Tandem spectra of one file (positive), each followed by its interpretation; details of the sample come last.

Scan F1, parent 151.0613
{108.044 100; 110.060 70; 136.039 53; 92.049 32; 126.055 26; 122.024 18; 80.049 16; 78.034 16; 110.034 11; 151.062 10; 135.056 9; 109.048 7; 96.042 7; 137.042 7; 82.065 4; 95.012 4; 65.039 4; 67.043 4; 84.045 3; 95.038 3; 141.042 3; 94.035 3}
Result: Ion C6H7N4O+, likely [M+H]+ of C6H6N4O; structure open. tR 0.4 min.

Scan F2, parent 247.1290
{84.044 100 = C4H6NO+; 184.097 62 = C9H14NO3+; 72.080 27 = C4H10N+; 130.048 19; 132.067 19 = C8H8N2+•; 156.105 18; 148.042 11; 230.104 10; 160.074 8; 107.049 7 = C7H7O+; 120.046 7; 136.059 7 = C4H10NO4+; 185.097 6; 138.093 5; 144.078 5}
Result: [M+H]+ of C10H18N2O5; best candidate, uncertain: gamma-glutamylvaline, CC(C)C(NC(=O)CCC(N)C(=O)O)C(=O)O. Likely class: Carboxylic acids and derivatives. tR 0.5 min.
Ranked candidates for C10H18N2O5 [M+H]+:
  0.53 gamma-glutamylvaline, CC(C)C(NC(=O)CCC(N)C(=O)O)C(=O)O
  0.04 2-amino-5-[[(1S)-1-carboxybutyl]amino]-5-oxopentanoic acid, CCCC(NC(=O)CCC(N)C(=O)O)C(=O)O
  0.03 H-glu-val-oh, CC(C)C(NC(=O)C(N)CCC(=O)O)C(=O)O
  0.40 none of these

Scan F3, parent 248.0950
{107.049 100 = C7H7O+; 79.054 49 = C6H7+; 153.054 19 = C8H9O3+; 135.043 17 = C8H7O2+; 83.049 13 = C5H7O+; 125.058 12; 111.045 8 = C6H7O2+; 81.070 7 = C6H9+; 171.066 7; 157.030 6; 84.050 5}
Result: Ion formula probably C10H18NO4S+. tR 0.9 min.

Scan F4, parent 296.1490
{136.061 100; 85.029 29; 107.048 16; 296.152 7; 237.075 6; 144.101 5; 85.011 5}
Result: Composition C15H22NO5+; not identified further. A better scan would help confirm this. tR 1.2 min.

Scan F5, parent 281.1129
{120.081 100 = C8H10N+; 166.086 12 = C9H12NO2+; 131.050 11; 103.055 7; 74.025 7; 121.086 6; 235.104 5; 130.062 4}
Result: [M+H]+ of C13H16N2O5; best candidate, uncertain: beta-aspartyl-phenylalanine, NC(CC(=O)NC(Cc1ccccc1)C(=O)O)C(=O)O. tR 1.4 min.
Ranked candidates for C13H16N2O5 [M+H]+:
  0.54 beta-aspartyl-phenylalanine, NC(CC(=O)NC(Cc1ccccc1)C(=O)O)C(=O)O
  0.06 Asp-Phe, NC(CC(=O)O)C(=O)NC(Cc1ccccc1)C(=O)O
  0.40 none of these

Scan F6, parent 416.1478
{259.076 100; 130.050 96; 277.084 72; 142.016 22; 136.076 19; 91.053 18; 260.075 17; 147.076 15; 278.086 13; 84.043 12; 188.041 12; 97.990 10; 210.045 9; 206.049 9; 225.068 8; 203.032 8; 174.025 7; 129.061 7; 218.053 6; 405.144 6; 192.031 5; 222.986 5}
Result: Small ions: 147.076 C5H11N2O3+, 136.076 C8H10NO+, 130.050 C5H8NO3+. Possible markers: 136.076 (tyrosine immonium). No confident formula. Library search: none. tR 2.1 min.

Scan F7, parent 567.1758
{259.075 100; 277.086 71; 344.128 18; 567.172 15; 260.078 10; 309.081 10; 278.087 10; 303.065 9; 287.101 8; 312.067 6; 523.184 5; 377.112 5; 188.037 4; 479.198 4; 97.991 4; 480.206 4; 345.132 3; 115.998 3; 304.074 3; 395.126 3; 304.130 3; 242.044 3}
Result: Tentative formulas, best first: C24H31N4O10S+ 0.08. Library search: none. tR 2.1 min.

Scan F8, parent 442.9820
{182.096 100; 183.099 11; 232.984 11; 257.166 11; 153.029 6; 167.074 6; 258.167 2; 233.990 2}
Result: Likely inorganic or metal-containing ion. A better scan would help confirm this. tR 2.2 min.

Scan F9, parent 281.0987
{136.061 100 = C5H6N5+; 162.041 52 = C6H4N5O+; 147.045 13; 137.065 13; 163.040 7; 119.035 5 = C5H3N4+}
Result: [M+H]+ of C10H12N6O4; best candidate, uncertain: 3-hydroxy-2-(7H-purin-6-ylcarbamoylamino)butanoic acid, CC(O)C(NC(=O)Nc1ncnc2nc[nH]c12)C(=O)O. tR 2.4 min.
Ranked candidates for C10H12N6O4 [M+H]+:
  0.64 3-hydroxy-2-(7H-purin-6-ylcarbamoylamino)butanoic acid, CC(O)C(NC(=O)Nc1ncnc2nc[nH]c12)C(=O)O
  0.36 none of these

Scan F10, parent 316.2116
{102.091 100 = C5H12NO+; 123.118 30; 316.209 17 = C16H30NO5+ precursor; 115.038 12; 81.070 10 = C6H9+; 149.060 10 = C9H9O2+; 128.109 9; 84.080 9 = C5H10N+; 159.017 5; 134.964 5; 103.094 5; 125.123 4; 105.034 3; 214.988 3}
Result: Tentatively the lipid CAR 9:1;O (C16H29NO5, [M+H]+). A better scan would help confirm this. tR 2.5 min.

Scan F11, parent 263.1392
{175.086 100 = C10H11N2O+; 158.060 91 = C10H8NO+; 157.076 84 = C10H9N2+; 130.065 80 = C9H8N+; 132.044 38 = C8H6NO+; 120.080 30 = C8H10N+; 221.090 17; 159.063 10; 203.081 9 = C11H11N2O2+; 176.090 8; 144.993 7; 116.070 5 = C5H10NO2+; 103.056 5; 199.085 4; 186.055 4; 121.083 4; 131.066 4; 84.958 3; 204.083 3; 148.078 3; 147.091 2}
Result: Ion formula probably C14H19N2O3+. tR 2.5 min.

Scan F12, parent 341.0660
{114.037 100 = C5H8NS+; 178.034 25; 119.052 16 = C5H11OS+; 130.049 14 = C5H8NO3+; 71.991 8 = C2H2NS+; 148.024 5 = C5H10NS2+; 115.040 4; 122.028 4; 148.113 4; 116.031 4; 88.041 3; 175.122 3; 89.042 3; 122.060 3; 84.045 3; 179.040 3; 72.081 2; 163.984 2; 180.030 2; 192.102 2}
Result: [M+H]+ of C11H20N2O4S3; best candidate, uncertain: Thujan-3-ol, CC(=O)NC(CSC(S)=NCCCC[S+](C)[O-])C(=O)O. Likely class: Carboxylic acids and derivatives. tR 2.6 min.
Ranked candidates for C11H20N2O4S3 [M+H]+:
  0.64 Thujan-3-ol, CC(=O)NC(CSC(S)=NCCCC[S+](C)[O-])C(=O)O
  0.36 none of these

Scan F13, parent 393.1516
{216.088 100 = C10H10N5O+; 300.110 57; 240.089 51 = C14H12N2O2+•; 230.104 18 = C13H14N2O2+•; 217.091 16; 393.155 12 = C16H21N6O6+ precursor; 301.114 11; 218.104 10 = C12H14N2O2+•; 241.092 10; 246.095 9; 225.065 8 = C13H9N2O2+; 272.117 6; 309.110 6 = C15H13N6O2+; 204.089 6; 268.082 6; 283.087 5}
Result: [M+H]+ of C16H20N6O6; best candidate, uncertain: COC(=O)NC(C(=O)OC)C(O)Cc1c(C)nc2n(C)c3nc[nH]c3c(=O)n12. Likely class: Carboxylic acids and derivatives. tR 2.8 min.
Ranked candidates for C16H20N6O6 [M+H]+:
  0.65 COC(=O)NC(C(=O)OC)C(O)Cc1c(C)nc2n(C)c3nc[nH]c3c(=O)n12
  0.03 COC(=O)NC(CC(O)c1c(C)nc2n(C)c3nc[nH]c3c(=O)n12)C(=O)OC (in silico)
  0.32 none of these

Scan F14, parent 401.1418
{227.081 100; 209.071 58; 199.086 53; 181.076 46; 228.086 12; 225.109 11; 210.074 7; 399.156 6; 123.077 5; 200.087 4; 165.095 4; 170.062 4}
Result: Ion formula probably C16H26NaO10+. A better scan would help confirm this. Much of the strong signal is not assigned to this ion. tR 2.9 min.

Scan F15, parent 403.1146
{227.082 100; 103.038 98 = C4H7O3+; 349.183 72; 209.071 64 = C13H9N2O+; 181.075 54 = C12H9N2+; 199.087 52; 89.060 48 = C4H9O2+; 133.085 45; 87.043 30 = C4H7O2+; 150.091 25 = C9H12NO+; 131.070 22 = C6H11O3+; 177.113 17 = C11H15NO+•; 167.072 15 = C12H9N+•; 200.089 14; 104.042 13; 228.085 11; 224.024 10; 225.104 10}
Result: Ion C19H19N2O8+, likely [M+H]+ of C19H18N2O8; structure open. A better scan would help confirm this. tR 2.9 min.
Ranked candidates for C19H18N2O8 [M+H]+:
  0.12 Cc1nc(C(=O)OC2OC(C(=O)O)C(O)C(O)C2O)cc2c1[nH]c1ccccc12 (in silico)
  0.88 none of these

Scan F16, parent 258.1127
{167.073 100 = C12H9N+•; 182.096 51 = C13H12N+; 168.077 12; 197.071 7; 183.099 7; 215.081 2}
Result: Ion C15H16NO3+, likely [M+H]+ of C15H15NO3; structure open. tR 2.9 min.
Ranked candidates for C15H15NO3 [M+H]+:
  0.16 2-(1-phenyl-1-pyridin-2-ylethoxy)acetic acid, CC(OCC(=O)O)(c1ccccc1)c1ccccn1
  0.84 none of these

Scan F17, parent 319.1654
{130.065 100 = C9H8N+; 85.028 21 = C4H5O2+; 176.069 12 = C10H10NO2+; 319.163 10 = C17H23N2O4+ precursor; 131.068 9; 144.102 9 = C7H14NO2+; 260.092 6; 112.022 3; 158.061 2}
Result: [M+H]+ of C17H22N2O4; best candidate, uncertain: C[N+](C)(C)CC(CC(=O)[O-])OC(=O)Cc1c[nH]c2ccccc12. Likely class: Indoles and derivatives. tR 2.9 min.
Ranked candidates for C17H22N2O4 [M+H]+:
  0.64 C[N+](C)(C)CC(CC(=O)[O-])OC(=O)Cc1c[nH]c2ccccc12
  0.36 none of these

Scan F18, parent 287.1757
{182.097 100 = C13H12N+ from *C(C)(c1ccccc1)c1ccccn1; 167.073 90 = C12H9N+•; 106.086 32 = C4H12NO2+ from *OCC[N+](C)(C)[O-]; 226.120 19; 168.077 14; 183.101 13; 134.060 5 = C8H8NO+; 211.101 3; 227.127 3; 212.102 3; 89.083 2}
Result: [M+H]+ of C17H22N2O2, probably CC(OCC[N+](C)(C)[O-])(c1ccccc1)c1ccccn1. Likely class: Benzene and substituted derivatives. tR 3.0 min.
Ranked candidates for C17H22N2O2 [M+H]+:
  0.72 CC(OCC[N+](C)(C)[O-])(c1ccccc1)c1ccccn1
  0.28 none of these

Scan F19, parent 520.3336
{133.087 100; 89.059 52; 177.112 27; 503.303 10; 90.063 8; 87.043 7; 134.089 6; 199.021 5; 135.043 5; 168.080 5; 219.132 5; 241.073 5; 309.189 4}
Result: Ion formula probably C22H50NO12+. This ion alone may not settle the call. tR 3.2 min.

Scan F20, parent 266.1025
{134.096 100 = C9H12N+; 161.107 22; 191.070 21 = C11H11O3+; 163.075 17 = C10H11O2+; 162.092 15 = C10H12NO+; 197.129 9; 135.099 8; 148.052 5; 84.080 4; 144.991 2; 130.084 2}
Result: Ion C13H16NO5+, likely [M+H]+ of C13H15NO5; structure open. tR 3.3 min.
Ranked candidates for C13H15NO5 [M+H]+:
  0.15 COc1ccc(C=CC(=O)NCC(=O)O)cc1OC (in silico)
  0.85 none of these

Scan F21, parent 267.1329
{134.096 100 = C9H12N+; 161.107 20 = C10H13N2+; 191.069 15 = C11H11O3+; 162.092 14; 163.075 14 = C10H11O2+; 197.126 11; 135.100 10; 148.053 4; 84.079 3; 130.083 3; 117.069 3; 197.080 3; 107.086 3; 179.115 2; 182.094 2; 135.079 2; 163.001 2}
Result: Ion C13H19N2O4+, likely [M+H]+ of C13H18N2O4; structure open. A better scan would help confirm this. tR 3.3 min.
Ranked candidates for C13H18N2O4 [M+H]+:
  0.16 CC(=O)NC(CCCCn1cccc1C=O)C(=O)O (in silico)
  0.84 none of these

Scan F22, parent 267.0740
{170.060 100 = C11H8NO+; 142.065 15 = C10H8N+; 171.062 15; 115.054 9 = C9H7+; 144.991 6; 84.959 5; 98.987 4; 167.071 3}
Result: Ion formula probably C13H12N2NaO3+. tR 3.4 min.
Ranked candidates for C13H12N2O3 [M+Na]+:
  0.15 2-[3-(1H-indol-2-yl)prop-2-enoylamino]acetic acid, O=C(O)CNC(=O)C=Cc1cc2ccccc2[nH]1
  0.05 Indolyl-3-acryloylglycine, O=C(O)CNC(=O)C=Cc1c[nH]c2ccccc12
  0.80 none of these

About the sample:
Species: Homo sapiens
Instrument: maXis
Treatment: before probiotic supplement
Method: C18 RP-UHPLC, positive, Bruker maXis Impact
Material: urine
Clinical group: pregnant
Title: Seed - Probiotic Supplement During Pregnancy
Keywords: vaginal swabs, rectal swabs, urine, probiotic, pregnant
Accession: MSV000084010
